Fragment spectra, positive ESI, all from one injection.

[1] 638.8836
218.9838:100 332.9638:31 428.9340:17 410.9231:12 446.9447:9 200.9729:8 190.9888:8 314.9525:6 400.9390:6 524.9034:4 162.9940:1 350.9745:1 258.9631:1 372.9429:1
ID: Likely inorganic or metal-containing ion. tR 0.9 min.

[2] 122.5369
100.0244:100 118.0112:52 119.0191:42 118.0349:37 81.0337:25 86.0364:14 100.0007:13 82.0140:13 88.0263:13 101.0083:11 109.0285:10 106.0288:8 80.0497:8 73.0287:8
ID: No annotation. tR 1.1 min.

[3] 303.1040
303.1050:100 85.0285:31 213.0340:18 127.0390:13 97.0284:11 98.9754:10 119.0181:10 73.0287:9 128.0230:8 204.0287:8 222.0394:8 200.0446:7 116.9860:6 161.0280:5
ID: By mass alone: 127.0390 C6H7O3+, 97.0284 C5H5O2+, 85.0285 C4H5O2+, 73.0287 C3H5O2+. tR 1.4 min.

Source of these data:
Organism or sample type: Solanum lycopersicum
MS platform: Q Exactive
Material: Seedling
Method: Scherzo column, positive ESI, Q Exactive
Extract: methanol-water (1:1)
Time: 3 days post planting
Study: Tomato Endophyte Positive Mode
